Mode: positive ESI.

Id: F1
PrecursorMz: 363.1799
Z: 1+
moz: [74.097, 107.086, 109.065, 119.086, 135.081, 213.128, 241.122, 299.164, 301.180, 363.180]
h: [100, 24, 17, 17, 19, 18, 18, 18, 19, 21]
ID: The ion is C20H27O6+. Eluted at 213 s.
Annotated peaks: 363.180 precursor | 301.180 C19H25O3+ (CH2O3 lost) | 299.164 C19H23O3+ (CH2O2 + H2O lost) | 241.122 C16H17O2+ | 213.128 C15H17O+ | 119.086 C9H11+ | 109.065 C7H9O+ | 107.086 C8H11+

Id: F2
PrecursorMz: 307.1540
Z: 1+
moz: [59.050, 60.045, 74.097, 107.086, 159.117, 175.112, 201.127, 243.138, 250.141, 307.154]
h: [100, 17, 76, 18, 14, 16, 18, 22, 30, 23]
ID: C17H23O5+; most likely C17H22O5 as [M+H]+. No structure assigned. Eluted at 205 s.
Chance of each structure for C17H22O5 [M+H]+: Tenulin, CC1CC2OC(=O)C3(C)C2C(OC3(C)O)C2(C)C(=O)C=CC12 0.12 | CC1CCC23C4C(=O)OC2(C1)OC1OC(=O)C4C1(C)C3(C)C 0.05 | CC1CCC2C(=C3CC3)C(=O)OC3OC4(C)CCC1C32OO4 0.04 | not listed 0.79
Annotated peaks: 307.154 precursor | 243.138 C16H19O2+ (CH2O2 + H2O lost) | 201.127 C14H17O+ | 175.112 C12H15O+ | 107.086 C8H11+ | 59.050 C3H7O+

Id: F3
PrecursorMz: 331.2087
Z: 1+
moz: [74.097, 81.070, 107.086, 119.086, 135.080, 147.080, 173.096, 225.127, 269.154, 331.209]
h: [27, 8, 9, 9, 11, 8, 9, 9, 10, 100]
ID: C15H32NaO6+; most likely C15H32O6 as [M+Na]+. No structure assigned. This ion alone may not settle the call. Eluted at 204 s.
Annotated peaks: 331.209 precursor | 119.086 C9H11+ | 107.086 C8H11+ | 81.070 C6H9+

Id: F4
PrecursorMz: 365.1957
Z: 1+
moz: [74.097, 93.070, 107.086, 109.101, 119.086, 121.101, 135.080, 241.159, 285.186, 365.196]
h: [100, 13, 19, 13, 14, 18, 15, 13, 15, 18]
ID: Tentative composition C20H29O6+. Eluted at 211 s.
Annotated peaks: 365.196 precursor | 285.186 C19H25O2+ (CH4O4 lost) | 241.159 C17H21O+ | 119.086 C9H11+ | 109.101 C8H13+ | 107.086 C8H11+ | 93.070 C7H9+

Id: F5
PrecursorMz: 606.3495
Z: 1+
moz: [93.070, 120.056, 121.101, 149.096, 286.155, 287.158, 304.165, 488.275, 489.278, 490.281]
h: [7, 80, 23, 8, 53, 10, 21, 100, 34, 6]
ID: Fragments with one fitting formula: 120.056 C6H6N3+, 93.070 C7H9+. Eluted at 217 s.

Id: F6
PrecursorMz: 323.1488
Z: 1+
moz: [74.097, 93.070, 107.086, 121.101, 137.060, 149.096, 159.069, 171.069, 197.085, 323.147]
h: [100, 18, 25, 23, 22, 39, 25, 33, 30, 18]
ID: C17H23O6+; most likely C17H22O6 as [M+H]+. No structure assigned. Eluted at 208 s.
Annotated peaks: 323.147 precursor | 137.060 C8H9O2+ | 107.086 C8H11+ | 93.070 C7H9+

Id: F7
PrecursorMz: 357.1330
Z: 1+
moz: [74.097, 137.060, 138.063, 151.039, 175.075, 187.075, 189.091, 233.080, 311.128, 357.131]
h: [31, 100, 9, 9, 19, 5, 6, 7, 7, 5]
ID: C20H21O6+; most likely C20H20O6 as [M+H]+. No structure assigned. Eluted at 212 s.
Chance of each structure: Pluviatilol, COc1cc(C2OCC3C(c4ccc5c(c4)OCO5)OCC23)ccc1O as [M+H]+ 0.24 | 6-hydroxypinoresinol, COc1cc(C2OCC3C2COC3(O)c2ccc(O)c(OC)c2)ccc1O as [M+H-H2O]+ 0.09 | not listed 0.67
Annotated peaks: 357.131 precursor | 311.128 C19H19O4+ (CH2O2 lost) | 189.091 C12H13O2+ | 187.075 C12H11O2+ | 175.075 C11H11O2+ | 151.039 C8H7O3+ | 137.060 C8H9O2+

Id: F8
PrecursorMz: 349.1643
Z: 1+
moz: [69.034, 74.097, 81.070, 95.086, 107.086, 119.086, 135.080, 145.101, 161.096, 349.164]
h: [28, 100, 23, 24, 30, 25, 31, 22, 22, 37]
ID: C19H25O6+; most likely C19H24O6 as [M+H]+. No structure assigned. Eluted at 203 s.
Annotated peaks: 349.164 precursor | 161.096 C11H13O+ | 119.086 C9H11+ | 107.086 C8H11+ | 95.086 C7H11+ | 81.070 C6H9+ | 69.034 C4H5O+

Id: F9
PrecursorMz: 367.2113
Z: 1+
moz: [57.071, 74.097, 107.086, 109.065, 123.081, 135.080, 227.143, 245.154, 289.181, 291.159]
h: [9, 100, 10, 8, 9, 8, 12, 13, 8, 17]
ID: Tentative composition C20H31O6+. Some main peaks are unassigned, so the spectrum may be mixed. Eluted at 206 s.

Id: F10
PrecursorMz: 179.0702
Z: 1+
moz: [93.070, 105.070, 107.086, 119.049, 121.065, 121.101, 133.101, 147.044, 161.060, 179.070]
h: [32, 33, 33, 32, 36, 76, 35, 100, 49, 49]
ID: C10H11O3+; most likely C10H10O3 as [M+H]+. No structure assigned. Eluted at 210 s.
Chance of each structure for C10H10O3 [M+H]+: Coniferyl aldehyde, COc1cc(C=CC=O)ccc1O 0.15 | Methyl 4-hydroxycinnamate, COC(=O)C=Cc1ccc(O)cc1 0.09 | not listed 0.76
Annotated peaks: 179.070 precursor | 161.060 C10H9O2+ (H2O lost) | 147.044 C9H7O2+ (CH4O lost) | 121.065 C8H9O+ (C2H2O2 lost) | 119.049 C8H7O+ (C2H4O2 lost) | 107.086 C8H11+ (C2O3 lost) | 105.070 C8H9+ (C2H2O3 lost) | 93.070 C7H9+ (C3H2O3 lost)

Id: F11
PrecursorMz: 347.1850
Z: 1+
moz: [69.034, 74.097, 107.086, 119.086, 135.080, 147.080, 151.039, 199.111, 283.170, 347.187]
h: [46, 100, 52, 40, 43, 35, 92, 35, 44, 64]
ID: The ion is C20H27O5+. Eluted at 204 s.
Annotated peaks: 347.187 precursor | 283.170 C19H23O2+ (CH2O2 + H2O lost) | 199.111 C14H15O+ | 151.039 C8H7O3+ | 119.086 C9H11+ | 107.086 C8H11+ | 69.034 C4H5O+

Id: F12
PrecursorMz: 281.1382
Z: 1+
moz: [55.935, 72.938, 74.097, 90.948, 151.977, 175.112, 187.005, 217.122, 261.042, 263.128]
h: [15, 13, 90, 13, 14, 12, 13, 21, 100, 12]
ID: C15H21O5+; most likely C15H20O5 as [M+H]+. No structure assigned. Some main peaks are unassigned, so the spectrum may be mixed. Eluted at 206 s.

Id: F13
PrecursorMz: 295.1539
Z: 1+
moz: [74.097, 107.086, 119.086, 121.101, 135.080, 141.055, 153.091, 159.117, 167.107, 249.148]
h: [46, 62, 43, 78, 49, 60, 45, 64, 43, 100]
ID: C16H23O5+; most likely C16H22O5 as [M+H]+. No structure assigned. Eluted at 219 s.
Chance of each structure for C16H22O5 [M+H]+: Oidiolactone e, CC1(C(=O)O)CCCC2(C)C3CC(=O)OCC3(O)C=CC12 0.10 | not listed 0.90
Annotated peaks: 167.107 C10H15O2+ | 153.091 C9H13O2+ | 141.055 C7H9O3+ | 119.086 C9H11+ | 107.086 C8H11+

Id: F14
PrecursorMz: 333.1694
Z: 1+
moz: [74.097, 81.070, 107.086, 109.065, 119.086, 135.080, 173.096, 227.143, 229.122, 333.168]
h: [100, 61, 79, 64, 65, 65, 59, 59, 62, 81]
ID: C19H25O5+; most likely C19H24O5 as [M+H]+. No structure assigned. Eluted at 220 s.
Annotated peaks: 333.168 precursor | 229.122 C15H17O2+ | 227.143 C16H19O+ | 173.096 C12H13O+ | 119.086 C9H11+ | 109.065 C7H9O+ | 107.086 C8H11+ | 81.070 C6H9+

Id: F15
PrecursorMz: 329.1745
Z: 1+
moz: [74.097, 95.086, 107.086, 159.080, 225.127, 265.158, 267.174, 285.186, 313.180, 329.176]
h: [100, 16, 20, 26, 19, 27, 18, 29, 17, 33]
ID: The ion is C20H25O4+. Eluted at 211 s.
Annotated peaks: 329.176 precursor | 285.186 C19H25O2+ (CO2 lost) | 267.174 C19H23O+ (CH2O3 lost) | 225.127 C16H17O+ | 159.080 C11H11O+ | 107.086 C8H11+ | 95.086 C7H11+

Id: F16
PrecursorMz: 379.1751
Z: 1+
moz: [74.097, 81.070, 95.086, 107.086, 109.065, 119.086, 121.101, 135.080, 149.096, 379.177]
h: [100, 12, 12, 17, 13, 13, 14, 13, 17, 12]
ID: C20H27O7+; most likely C20H26O7 as [M+H]+. No structure assigned. Eluted at 213 s.
Annotated peaks: 379.177 precursor | 119.086 C9H11+ | 109.065 C7H9O+ | 107.086 C8H11+ | 95.086 C7H11+ | 81.070 C6H9+

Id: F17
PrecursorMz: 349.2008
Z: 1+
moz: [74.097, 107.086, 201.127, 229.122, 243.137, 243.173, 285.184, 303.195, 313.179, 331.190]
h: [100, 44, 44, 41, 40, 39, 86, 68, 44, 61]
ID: C20H29O5+; most likely C20H28O5 as [M+H]+. No structure assigned. Eluted at 215 s.
Chance of each structure for C20H28O5 [M+H]+: CC(C)C12C=C3C(=O)CC4C(C)(C(=O)O)CCCC4(C)C3(CC1)OO2 0.08 | Tricholomalide A, C=C1COC2C3C(=O)CC(C(C)C)C3(C)CC3OC(=O)CC3(C)C12O 0.03 | not listed 0.89
Annotated peaks: 331.190 C20H27O4+ (H2O lost) | 229.122 C15H17O2+ | 201.127 C14H17O+ | 107.086 C8H11+

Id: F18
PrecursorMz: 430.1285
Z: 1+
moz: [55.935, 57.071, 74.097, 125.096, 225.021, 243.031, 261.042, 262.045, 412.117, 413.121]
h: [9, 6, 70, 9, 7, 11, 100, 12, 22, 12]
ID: Fragments with one fitting formula: 125.096 C8H13O+, 74.097 C4H12N+. Formula candidates: C17H24N3O8S+ 0.09. Eluted at 210 s.

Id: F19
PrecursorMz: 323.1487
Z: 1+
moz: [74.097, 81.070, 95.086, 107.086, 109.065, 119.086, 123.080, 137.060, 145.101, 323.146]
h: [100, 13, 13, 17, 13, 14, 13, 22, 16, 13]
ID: C17H23O6+; most likely C17H22O6 as [M+H]+. No structure assigned. Eluted at 220 s.
Annotated peaks: 323.146 precursor | 137.060 C8H9O2+ | 119.086 C9H11+ | 109.065 C7H9O+ | 107.086 C8H11+ | 95.086 C7H11+ | 81.070 C6H9+

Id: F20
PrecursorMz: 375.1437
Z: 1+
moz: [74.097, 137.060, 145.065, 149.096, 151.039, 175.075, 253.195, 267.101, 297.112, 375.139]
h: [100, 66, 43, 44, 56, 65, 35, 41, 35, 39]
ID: Tentative composition C20H23O7+. Eluted at 209 s.
Annotated peaks: 267.101 C17H15O3+ | 175.075 C11H11O2+ | 151.039 C8H7O3+ | 145.065 C10H9O+ | 137.060 C8H9O2+

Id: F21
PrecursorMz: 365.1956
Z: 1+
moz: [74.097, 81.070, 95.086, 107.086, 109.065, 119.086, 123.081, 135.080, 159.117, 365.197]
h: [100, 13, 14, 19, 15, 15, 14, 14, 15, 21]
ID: The ion is C20H29O6+. Eluted at 219 s.
Annotated peaks: 365.197 precursor | 119.086 C9H11+ | 109.065 C7H9O+ | 107.086 C8H11+ | 95.086 C7H11+ | 81.070 C6H9+

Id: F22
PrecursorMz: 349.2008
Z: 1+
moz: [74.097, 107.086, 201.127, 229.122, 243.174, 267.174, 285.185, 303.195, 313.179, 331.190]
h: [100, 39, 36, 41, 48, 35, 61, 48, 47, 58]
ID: C20H29O5+; most likely C20H28O5 as [M+H]+. No structure assigned. Eluted at 210 s.
Chance of each structure for C20H28O5 [M+H]+: CC(C)C12C=C3C(=O)CC4C(C)(C(=O)O)CCCC4(C)C3(CC1)OO2 0.08 | Tricholomalide A, C=C1COC2C3C(=O)CC(C(C)C)C3(C)CC3OC(=O)CC3(C)C12O 0.05 | Tricholomalide C, C=C(CO)C12C=C3C(=O)CC(C(C)C)C3(C)CC(O)C1(C)CC(=O)O2 0.05 | not listed 0.82
Annotated peaks: 331.190 C20H27O4+ (H2O lost) | 303.195 C19H27O3+ (CH2O2 lost) | 285.185 C19H25O2+ (CH2O2 + H2O lost) | 267.174 C19H23O+ (CH6O4 lost) | 243.174 C17H23O+ | 229.122 C15H17O2+ | 201.127 C14H17O+ | 107.086 C8H11+

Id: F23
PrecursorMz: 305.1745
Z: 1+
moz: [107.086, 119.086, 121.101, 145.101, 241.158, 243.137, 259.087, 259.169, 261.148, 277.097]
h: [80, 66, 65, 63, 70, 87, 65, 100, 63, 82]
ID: The ion is C18H25O4+. Eluted at 211 s.
Annotated peaks: 119.086 C9H11+ | 107.086 C8H11+

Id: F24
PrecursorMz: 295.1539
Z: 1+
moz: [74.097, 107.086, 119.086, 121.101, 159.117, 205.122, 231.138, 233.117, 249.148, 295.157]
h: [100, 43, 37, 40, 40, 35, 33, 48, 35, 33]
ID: C16H23O5+; most likely C16H22O5 as [M+H]+. No structure assigned. Eluted at 213 s.
Annotated peaks: 295.157 precursor | 249.148 C15H21O3+ (CH2O2 lost) | 231.138 C15H19O2+ (CH2O2 + H2O lost) | 205.122 C13H17O2+ (C3H6O3 lost) | 119.086 C9H11+ | 107.086 C8H11+

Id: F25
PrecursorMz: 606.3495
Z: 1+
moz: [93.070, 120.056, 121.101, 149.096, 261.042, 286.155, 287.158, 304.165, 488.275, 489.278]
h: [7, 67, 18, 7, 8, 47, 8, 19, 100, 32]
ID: Fragments with one fitting formula: 120.056 C6H6N3+, 93.070 C7H9+. Eluted at 205 s.

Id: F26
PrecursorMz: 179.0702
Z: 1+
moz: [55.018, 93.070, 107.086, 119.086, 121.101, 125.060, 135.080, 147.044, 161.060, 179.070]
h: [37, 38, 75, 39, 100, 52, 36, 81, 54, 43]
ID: C10H11O3+; most likely C10H10O3 as [M+H]+. No structure assigned. Eluted at 203 s.
Annotated peaks: 179.070 precursor | 161.060 C10H9O2+ (H2O lost) | 147.044 C9H7O2+ (CH4O lost) | 125.060 C7H9O2+ (C3H2O lost) | 107.086 C8H11+ (C2O3 lost) | 93.070 C7H9+ (C3H2O3 lost) | 55.018 C3H3O+

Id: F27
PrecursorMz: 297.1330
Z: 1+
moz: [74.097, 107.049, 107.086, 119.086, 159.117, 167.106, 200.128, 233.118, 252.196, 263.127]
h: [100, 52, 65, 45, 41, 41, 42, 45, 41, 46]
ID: C15H21O6+; most likely C15H20O6 as [M+H]+. No structure assigned. Eluted at 202 s.
Annotated peaks: 233.118 C14H17O3+ (CH2O2 + H2O lost) | 167.106 C10H15O2+ | 119.086 C9H11+ | 107.086 C8H11+ | 107.049 C7H7O+

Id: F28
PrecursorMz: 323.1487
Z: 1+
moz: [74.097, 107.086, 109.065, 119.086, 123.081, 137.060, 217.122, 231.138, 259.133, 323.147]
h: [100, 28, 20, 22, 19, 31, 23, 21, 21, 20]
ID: C17H23O6+; most likely C17H22O6 as [M+H]+. No structure assigned. Eluted at 214 s.
Annotated peaks: 323.147 precursor | 259.133 C16H19O3+ (CH2O2 + H2O lost) | 231.138 C15H19O2+ (C2H4O4 lost) | 217.122 C14H17O2+ | 137.060 C8H9O2+ | 119.086 C9H11+ | 109.065 C7H9O+ | 107.086 C8H11+

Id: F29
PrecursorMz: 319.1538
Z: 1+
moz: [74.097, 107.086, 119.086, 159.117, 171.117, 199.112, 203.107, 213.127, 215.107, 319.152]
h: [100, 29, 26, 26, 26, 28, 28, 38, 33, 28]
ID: The ion is C18H23O5+. Eluted at 214 s.
Annotated peaks: 319.152 precursor | 215.107 C14H15O2+ | 213.127 C15H17O+ | 203.107 C13H15O2+ | 199.112 C14H15O+ | 171.117 C13H15+ | 119.086 C9H11+ | 107.086 C8H11+

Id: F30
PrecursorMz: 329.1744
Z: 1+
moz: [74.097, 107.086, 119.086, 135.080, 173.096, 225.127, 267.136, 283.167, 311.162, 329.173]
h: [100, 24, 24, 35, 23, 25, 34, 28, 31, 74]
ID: Fragments with one fitting formula: 119.086 C9H11+, 107.086 C8H11+, 74.097 C4H12N+. Eluted at 205 s.

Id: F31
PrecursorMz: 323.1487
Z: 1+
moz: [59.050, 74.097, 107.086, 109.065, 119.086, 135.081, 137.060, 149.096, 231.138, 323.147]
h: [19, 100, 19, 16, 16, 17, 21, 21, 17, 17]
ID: C17H23O6+; most likely C17H22O6 as [M+H]+. No structure assigned. Eluted at 203 s.
Annotated peaks: 323.147 precursor | 231.138 C15H19O2+ (C2H4O4 lost) | 137.060 C8H9O2+ | 119.086 C9H11+ | 109.065 C7H9O+ | 107.086 C8H11+ | 59.050 C3H7O+

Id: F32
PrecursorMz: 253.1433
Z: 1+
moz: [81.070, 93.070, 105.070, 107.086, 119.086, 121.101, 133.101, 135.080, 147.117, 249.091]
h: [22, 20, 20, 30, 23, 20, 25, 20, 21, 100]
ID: C14H21O4+; most likely C14H20O4 as [M+H]+. No structure assigned. Eluted at 202 s.
Chance of each structure for C14H20O4 [M+H]+: CC1CCC2CC(=O)OC3OC4(C)CCC1C23O4 0.08 | CC1=COC2OC3(C)CCC4CCCC1C42OO3 0.07 | Talaperoxide d, CC1(C)CCC(=O)C2(C)OOC3CC12CCC3=O 0.03 | not listed 0.82
Annotated peaks: 147.117 C11H15+ | 119.086 C9H11+ | 107.086 C8H11+ | 105.070 C8H9+ | 93.070 C7H9+ | 81.070 C6H9+

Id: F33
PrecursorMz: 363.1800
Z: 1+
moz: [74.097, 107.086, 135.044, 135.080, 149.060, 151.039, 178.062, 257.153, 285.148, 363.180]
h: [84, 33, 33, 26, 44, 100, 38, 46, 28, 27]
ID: C20H27O6+; most likely C20H26O6 as [M+H]+. No structure assigned. Eluted at 204 s.
Annotated peaks: 363.180 precursor | 285.148 C18H21O3+ (C2H6O3 lost) | 257.153 C17H21O2+ | 178.062 C10H10O3+• | 151.039 C8H7O3+ | 149.060 C9H9O2+ | 135.044 C8H7O2+ | 107.086 C8H11+

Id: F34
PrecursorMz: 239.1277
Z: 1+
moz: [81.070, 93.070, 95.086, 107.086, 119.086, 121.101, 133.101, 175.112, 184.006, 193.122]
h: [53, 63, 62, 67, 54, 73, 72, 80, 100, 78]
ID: The ion is C13H19O4+. Eluted at 215 s.
Annotated peaks: 193.122 C12H17O2+ (CH2O2 lost) | 175.112 C12H15O+ (CH2O2 + H2O lost) | 119.086 C9H11+ | 107.086 C8H11+ | 95.086 C7H11+ | 93.070 C7H9+ | 81.070 C6H9+

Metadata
Source given for the study: environmental samples
Mass spectrometer: Q Exactive HF
Preparation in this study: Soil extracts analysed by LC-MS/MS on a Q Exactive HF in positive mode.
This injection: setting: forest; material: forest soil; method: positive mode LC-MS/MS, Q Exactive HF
Project: Tuebingen Forest Soil Meta-Metabolome
